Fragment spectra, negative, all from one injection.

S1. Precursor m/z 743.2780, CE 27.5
59.0138 (29) C2H3O2- | 71.0137 (25) C3H3O2- | 89.0243 (34) C3H5O3- | 101.0245 (16) C4H5O3- |
113.0242 (14) C5H5O3- | 119.0350 (11) C4H7O4- | 179.0560 (4) | 205.0868 (4) |
296.1033 (4) | 311.1293 (5) C19H19O4- | 329.1395 (6) C19H21O5- | 341.1400 (5) C20H21O5- |
359.1508 (4) C20H23O6- | 521.2044 (100) C26H33O11-
Assignment: Likely formula C32H44O16 ([M+CH3COO]-, ion C34H47O18-). Confidence 0.74.

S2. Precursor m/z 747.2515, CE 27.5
71.0138 (25) C3H3O2- | 72.9931 (23) C2HO3- | 165.0556 (18) C9H9O3- | 197.0456 (16) C9H9O5- |
197.0821 (46) C10H13O4- | 208.0744 (16) C11H12O4-• | 223.0968 (15) C12H15O4- | 251.0927 (100) C13H15O5- |
313.0930 (19) C14H17O8- | 315.0876 (25) C17H15O6- | 367.1032 (36) C17H19O9- | 385.1152 (25) C17H21O10- |
585.2220 (14) | 747.2425 (47) C36H43O17- (precursor)
Assignment: Tentative composition C36H43O17-. Confidence 0.58.

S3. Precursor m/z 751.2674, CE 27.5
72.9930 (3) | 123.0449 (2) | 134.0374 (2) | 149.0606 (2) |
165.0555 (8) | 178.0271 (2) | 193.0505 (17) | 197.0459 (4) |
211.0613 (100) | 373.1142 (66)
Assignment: Tentative formulas, best first: C32H47O20- 0.90. Assuming C32H47O20-: main product ions: 373.1142 C16H21O10-, 211.0613 C10H11O5-, 193.0505 C10H9O4-, 165.0555 C9H9O3-.

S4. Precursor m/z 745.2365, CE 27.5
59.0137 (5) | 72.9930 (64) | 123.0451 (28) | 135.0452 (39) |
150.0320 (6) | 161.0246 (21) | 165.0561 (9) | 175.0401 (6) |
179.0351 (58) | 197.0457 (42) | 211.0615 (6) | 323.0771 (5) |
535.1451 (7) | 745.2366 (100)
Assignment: Tentative formulas, best first: C36H41O17- 0.57. The first would be C36H42O17 as [M-H]-. Assuming C36H41O17-: peaks explained: 535.1451 C25H27O13-, 323.0771 C15H15O8-, 211.0615 C10H11O5-, 197.0457 C9H9O5-, 179.0351 C9H7O4-, 175.0401 C10H7O3-, 165.0561 C9H9O3-, 161.0246 C9H5O3-, 135.0452 C8H7O2-, 123.0451 C7H7O2-, 72.9930 C2HO3-, 59.0137 C2H3O2-.

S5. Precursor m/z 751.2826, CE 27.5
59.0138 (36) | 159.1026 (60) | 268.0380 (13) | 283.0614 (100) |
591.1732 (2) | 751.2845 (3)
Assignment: Tentative formulas, best first: C36H47O17- 0.82. The first would be C36H48O17 as [M-H]-. Assuming C36H47O17-: main product ions: 283.0614 C16H11O5-, 159.1026 C8H15O3-, 59.0138 C2H3O2-.

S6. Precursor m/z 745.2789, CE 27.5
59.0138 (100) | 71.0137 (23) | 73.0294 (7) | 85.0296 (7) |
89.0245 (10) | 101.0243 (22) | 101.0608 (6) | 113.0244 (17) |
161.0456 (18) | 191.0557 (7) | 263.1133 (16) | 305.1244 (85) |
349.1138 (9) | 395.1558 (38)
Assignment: Tentative formulas, best first: C30H49O21- 0.50; C41H46O11P- 0.26; C31H45N4O17- 0.22. Assuming C30H49O21-: assigned ions: 395.1558 C16H27O11-, 349.1138 C14H21O10-, 305.1244 C13H21O8-, 263.1133 C11H19O7-, 191.0557 C7H11O6-, 161.0456 C6H9O5-, 113.0244 C5H5O3-, 101.0608 C5H9O2-, 101.0243 C4H5O3-, 89.0245 C3H5O3-, 85.0296 C4H5O2-, 73.0294 C3H5O2-, 71.0137 C3H3O2-, 59.0138 C2H3O2-.

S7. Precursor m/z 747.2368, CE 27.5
57.0345 (11) C3H5O- | 59.0139 (7) C2H3O2- | 85.0295 (100) C4H5O2- | 111.0083 (5) C5H3O3- |
129.0196 (8) C5H5O4- | 137.0247 (3) | 147.0302 (11) C5H7O5- | 173.0455 (8) C7H9O5- |
179.0350 (5) C9H7O4- | 191.0200 (33) C6H7O7- | 191.0559 (7) C7H11O6- | 193.0505 (4) C10H9O4- |
353.0878 (7) C16H17O9- | 747.2361 (50) C32H43O20- (precursor)
Assignment: Tentative composition C32H43O20-. Confidence 0.51.

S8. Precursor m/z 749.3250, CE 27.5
59.0138 (60) C2H3O2- | 71.0138 (32) C3H3O2- | 89.0244 (31) C3H5O3- | 101.0244 (28) C4H5O3- |
113.0245 (17) C5H5O3- | 115.0400 (24) C5H7O3- | 119.0348 (11) C4H7O4- | 163.1127 (11) C11H15O- |
181.1236 (57) C11H17O2- | 225.1134 (20) C12H17O4- | 471.2241 (50) C23H35O10- | 651.2868 (42) C29H47O16- |
705.3735 (22) | 749.3251 (100) C34H53O18- (precursor)
Assignment: Tentative composition C34H53O18-. Confidence 0.58.

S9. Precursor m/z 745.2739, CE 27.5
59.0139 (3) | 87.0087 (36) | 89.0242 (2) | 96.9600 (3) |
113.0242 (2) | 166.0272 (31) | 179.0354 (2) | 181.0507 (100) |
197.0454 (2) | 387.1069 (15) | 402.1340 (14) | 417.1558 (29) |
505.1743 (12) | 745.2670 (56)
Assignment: Tentative formulas, best first: C34H49O16S- 0.10. By mass alone: 87.0087 C3H3O3-.

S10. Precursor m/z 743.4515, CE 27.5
78.9592 (39) O3P- | 118.1415 (2) | 146.1159 (2) | 152.9960 (100) C3H6O5P- |
171.0062 (2) | 187.0940 (3) | 235.8271 (3) | 433.2372 (55) C21H38O7P- |
490.8669 (3) | 598.2556 (3)
Assignment: Tentative composition C39H68O11P-. Confidence 0.61.

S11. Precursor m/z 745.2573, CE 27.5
59.0139 (11) C2H3O2- | 71.0137 (5) C3H3O2- | 72.9930 (50) C2HO3- | 89.0244 (7) C3H5O3- |
101.0243 (3) | 113.0241 (3) | 123.0450 (8) C7H7O2- | 135.0452 (15) C8H7O2- |
151.0405 (1) | 179.0351 (57) C9H7O4- | 179.1075 (4) C11H15O2- | 197.0457 (82) C9H9O5- |
565.1938 (10) C27H33O13- | 745.2566 (100) C33H45O19- (precursor)
Assignment: Tentative composition C33H45O19-. Confidence 0.81.

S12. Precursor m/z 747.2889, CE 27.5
59.0138 (100) C2H3O2- | 71.0138 (52) C3H3O2- | 89.0244 (62) C3H5O3- | 101.0244 (33) C4H5O3- |
113.0245 (27) C5H5O3- | 119.0350 (24) C4H7O4- | 150.0323 (30) C8H6O3-• | 165.0556 (47) C9H9O3- |
179.0563 (24) C6H11O6- | 195.0665 (15) C10H11O4- | 341.1033 (24) C19H17O6- | 356.1277 (16) C20H20O6-• |
371.1501 (22) C21H23O6- | 747.2891 (88) C37H47O16- (precursor)
Assignment: Tentative composition C37H47O16-. Confidence 0.57.

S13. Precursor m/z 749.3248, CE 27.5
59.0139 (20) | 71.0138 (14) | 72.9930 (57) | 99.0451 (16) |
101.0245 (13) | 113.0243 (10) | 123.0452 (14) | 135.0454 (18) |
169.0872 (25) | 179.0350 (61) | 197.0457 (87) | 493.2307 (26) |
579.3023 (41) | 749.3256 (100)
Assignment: Tentative formulas, best first: C34H53O18- 0.88. Assuming C34H53O18-: assigned ions: 579.3023 C27H47O13-, 493.2307 C22H37O12-, 197.0457 C9H9O5-, 179.0350 C9H7O4-, 169.0872 C9H13O3-, 135.0454 C8H7O2-, 123.0452 C7H7O2-, 113.0243 C5H5O3-, 101.0245 C4H5O3-, 99.0451 C5H7O2-, 72.9930 C2HO3-, 71.0138 C3H3O2-, 59.0139 C2H3O2-.

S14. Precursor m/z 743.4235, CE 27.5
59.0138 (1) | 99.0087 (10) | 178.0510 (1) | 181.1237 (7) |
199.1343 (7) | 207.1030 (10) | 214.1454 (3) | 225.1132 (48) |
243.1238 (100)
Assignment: Tentative formulas, best first: C39H59N4O10- 0.12. By mass alone: 99.0087 C4H3O3-.

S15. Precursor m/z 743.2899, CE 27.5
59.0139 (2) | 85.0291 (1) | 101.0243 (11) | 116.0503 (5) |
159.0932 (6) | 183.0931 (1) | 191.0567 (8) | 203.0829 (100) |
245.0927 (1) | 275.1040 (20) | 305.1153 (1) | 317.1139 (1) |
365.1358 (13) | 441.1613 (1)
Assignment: Tentative formulas, best first: C34H43N6O13- 0.09. By mass alone: 159.0932 C10H11N2-, 116.0503 C8H6N-, 101.0243 C4H5O3-.

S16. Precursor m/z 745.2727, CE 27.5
59.0138 (48) C2H3O2- | 71.0138 (28) C3H3O2- | 72.9931 (52) C2HO3- | 89.0244 (31) C3H5O3- |
101.0245 (16) C4H5O3- | 123.0452 (22) C7H7O2- | 135.0455 (21) C8H7O2- | 149.0242 (14) C8H5O3- |
150.0322 (60) C8H6O3-• | 165.0556 (100) C9H9O3- | 179.0351 (38) C9H7O4- | 195.0666 (17) C10H11O4- |
197.0461 (34) C9H9O5- | 697.2537 (31) C36H41O14-
Assignment: Tentative composition C37H45O16-. Confidence 0.51.

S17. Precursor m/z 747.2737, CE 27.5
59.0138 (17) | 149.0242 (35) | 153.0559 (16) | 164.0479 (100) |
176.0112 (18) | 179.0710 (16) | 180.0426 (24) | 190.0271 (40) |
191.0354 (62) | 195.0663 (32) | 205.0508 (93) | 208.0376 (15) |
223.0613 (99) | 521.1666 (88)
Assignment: Tentative formulas, best first: C33H47O19- 0.51. Assuming C33H47O19-: fragment formulas: 521.1666 C25H29O12-, 223.0613 C11H11O5-, 205.0508 C11H9O4-, 195.0663 C10H11O4-, 191.0354 C10H7O4-, 179.0710 C10H11O3-, 153.0559 C8H9O3-, 149.0242 C8H5O3-, 59.0138 C2H3O2-.

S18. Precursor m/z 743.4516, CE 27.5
61.9882 (2) | 78.9590 (32) O3P- | 96.9695 (2) | 125.0974 (1) |
126.0848 (1) | 152.9959 (100) C3H6O5P- | 171.0063 (2) | 227.8029 (1) |
279.2331 (2) | 433.2361 (50) C21H38O7P- | 433.2954 (2)
Assignment: Tentative composition C39H68O11P-. Confidence 0.61.

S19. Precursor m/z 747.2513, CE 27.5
123.0087 (3) | 124.0167 (15) C6H4O3-• | 139.0401 (15) C7H7O3- | 149.0245 (3) |
164.0477 (12) C9H8O3-• | 190.0274 (48) C10H6O4-• | 191.0356 (17) C10H7O4- | 205.0507 (93) C11H9O4- |
223.0617 (9) C11H11O5- | 367.1047 (9) C17H19O9- | 463.1613 (7) C23H27O10- | 506.1428 (4) |
507.1512 (100) C24H27O12- | 747.2505 (15) C36H43O17- (precursor)
Assignment: Likely formula C36H44O17 ([M-H]-, ion C36H43O17-). Confidence 0.71.

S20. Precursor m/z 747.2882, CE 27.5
59.0138 (100) C2H3O2- | 71.0138 (59) C3H3O2- | 85.0295 (7) C4H5O2- | 89.0244 (94) C3H5O3- |
101.0244 (33) C4H5O3- | 113.0244 (21) C5H5O3- | 119.0349 (28) C4H7O4- | 143.0352 (6) C6H7O4- |
149.0243 (7) C8H5O3- | 161.0456 (8) C6H9O5- | 164.0480 (7) | 179.0561 (45) C6H11O6- |
359.1502 (7) C20H23O6- | 537.2146 (32) C30H33O9-
Assignment: Tentative composition C37H47O16-. Confidence 0.57.

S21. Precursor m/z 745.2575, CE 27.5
59.0139 (12) C2H3O2- | 71.0138 (9) C3H3O2- | 85.0295 (7) C4H5O2- | 89.0244 (6) C3H5O3- |
93.0346 (17) C6H5O- | 134.0372 (12) C8H6O2-• | 173.0456 (55) C7H9O5- | 178.0273 (9) |
191.0563 (100) C7H11O6- | 193.0507 (37) C10H9O4- | 247.0977 (11) C14H15O4- | 291.0883 (7) C15H15O6- |
571.2052 (6) C26H35O14- | 745.2571 (93) C33H45O19- (precursor)
Assignment: Likely formula C33H46O19 ([M-H]-, ion C33H45O19-). Confidence 0.75.

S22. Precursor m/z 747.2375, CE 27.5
57.0345 (9) C3H5O- | 59.0139 (5) C2H3O2- | 71.0137 (2) | 85.0295 (100) C4H5O2- |
111.0088 (5) C5H3O3- | 129.0194 (8) C5H5O4- | 147.0298 (7) C5H7O5- | 175.0414 (1) |
191.0199 (35) C6H7O7- | 191.0564 (5) C7H11O6- | 193.0507 (2) | 230.8207 (1) |
367.1028 (2) | 747.2360 (50) C32H43O20- (precursor)
Assignment: Tentative composition C32H43O20-. Confidence 0.51.

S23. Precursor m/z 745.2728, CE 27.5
59.0138 (33) C2H3O2- | 71.0137 (26) C3H3O2- | 72.9930 (59) C2HO3- | 89.0244 (23) C3H5O3- |
113.0242 (17) C5H5O3- | 123.0450 (24) C7H7O2- | 135.0454 (33) C8H7O2- | 150.0322 (68) C8H6O3-• |
164.0479 (12) C9H8O3-• | 165.0558 (100) C9H9O3- | 179.0352 (54) C9H7O4- | 195.0663 (15) C10H11O4- |
197.0457 (38) C9H9O5- | 697.2507 (32) C36H41O14-
Assignment: Tentative composition C37H45O16-. Confidence 0.51.

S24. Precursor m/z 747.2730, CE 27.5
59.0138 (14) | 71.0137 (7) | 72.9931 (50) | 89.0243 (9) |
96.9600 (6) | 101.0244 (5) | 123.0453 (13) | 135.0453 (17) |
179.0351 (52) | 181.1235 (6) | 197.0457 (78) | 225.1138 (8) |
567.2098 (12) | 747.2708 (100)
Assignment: Tentative formulas, best first: C33H47O19- 0.86; C34H43N4O15- 0.09. Assuming C33H47O19-: fragment formulas: 567.2098 C27H35O13-, 225.1138 C12H17O4-, 197.0457 C9H9O5-, 181.1235 C11H17O2-, 179.0351 C9H7O4-, 135.0453 C8H7O2-, 123.0453 C7H7O2-, 101.0244 C4H5O3-, 89.0243 C3H5O3-, 72.9931 C2HO3-, 71.0137 C3H3O2-, 59.0138 C2H3O2-. Neutral losses: C6H12O6 to 567.2098.

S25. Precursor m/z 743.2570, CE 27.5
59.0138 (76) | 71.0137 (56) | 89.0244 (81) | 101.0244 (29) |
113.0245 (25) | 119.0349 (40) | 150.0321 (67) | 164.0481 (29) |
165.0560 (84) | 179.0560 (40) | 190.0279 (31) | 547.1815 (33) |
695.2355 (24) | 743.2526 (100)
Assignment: Tentative formulas, best first: C37H43O16- 0.56. The first would be C37H44O16 as [M-H]-. Assuming C37H43O16-: peaks explained: 695.2355 C36H39O14-, 547.1815 C27H31O12-, 179.0560 C6H11O6-, 165.0560 C9H9O3-, 119.0349 C4H7O4-, 113.0245 C5H5O3-, 101.0244 C4H5O3-, 89.0244 C3H5O3-, 71.0137 C3H3O2-, 59.0138 C2H3O2-.

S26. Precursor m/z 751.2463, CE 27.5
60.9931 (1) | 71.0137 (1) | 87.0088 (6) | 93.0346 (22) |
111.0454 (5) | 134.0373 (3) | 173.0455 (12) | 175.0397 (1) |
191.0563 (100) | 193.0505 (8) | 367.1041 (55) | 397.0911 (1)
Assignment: Tentative formulas, best first: C35H43O18- 0.82; C36H39N4O14- 0.11. The first would be C35H44O18 as [M-H]-. Assuming C35H43O18-: assigned ions: 367.1041 C17H19O9-, 193.0505 C10H9O4-, 191.0563 C7H11O6-, 173.0455 C7H9O5-, 111.0454 C6H7O2-, 93.0346 C6H5O-, 87.0088 C3H3O3-.

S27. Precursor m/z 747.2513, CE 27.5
71.0136 (4) C3H3O2- | 93.0345 (13) C6H5O- | 111.0448 (4) C6H7O2- | 119.0499 (6) C8H7O- |
145.0296 (11) C9H5O2- | 163.0401 (8) C9H7O3- | 173.0455 (50) C7H9O5- | 191.0558 (4) C7H11O6- |
211.0766 (100) C14H11O2- | 223.0768 (6) C15H11O2- | 237.0914 (5) C16H13O2- | 265.0871 (15) C17H13O3- |
573.1993 (21) C29H33O12- | 747.2470 (43) C36H43O17- (precursor)
Assignment: Tentative composition C36H43O17-. Confidence 0.81.

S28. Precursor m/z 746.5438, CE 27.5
59.0139 (44) C2H3O2- | 71.0138 (16) C3H3O2- | 89.0246 (21) C3H5O3- | 101.0243 (9) C4H5O3- |
101.8953 (5) | 113.0240 (5) C5H5O3- | 119.0351 (5) C4H7O4- | 147.0314 (4) |
225.2222 (9) C15H29O- | 303.8315 (5) | 326.2696 (21) C19H36NO3- | 384.9295 (5) |
586.4503 (4) | 746.5446 (100) C40H76NO11- (precursor)
Assignment: Likely formula C40H77NO11 ([M-H]-, ion C40H76NO11-). Confidence 0.75.

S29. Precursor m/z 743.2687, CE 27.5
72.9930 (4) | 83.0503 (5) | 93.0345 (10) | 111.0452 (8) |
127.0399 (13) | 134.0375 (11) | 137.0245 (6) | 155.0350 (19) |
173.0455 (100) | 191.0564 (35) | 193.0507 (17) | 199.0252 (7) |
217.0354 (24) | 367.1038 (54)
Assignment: Tentative formulas, best first: C34H48O16P- 0.61; C41H43O13- 0.12. The first would be C34H49O16P as [M-H]-. Assuming C34H48O16P-: fragments: 367.1038 C17H19O9-, 217.0354 C8H9O7-, 199.0252 C8H7O6-, 193.0507 C10H9O4-, 191.0564 C7H11O6-, 173.0455 C7H9O5-, 155.0350 C7H7O4-, 137.0245 C7H5O3-, 127.0399 C6H7O3-, 111.0452 C6H7O2-, 93.0345 C6H5O-, 83.0503 C5H7O-.

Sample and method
Source given for the study: Coptis chinensis
Acquired on: Q Exactive
Data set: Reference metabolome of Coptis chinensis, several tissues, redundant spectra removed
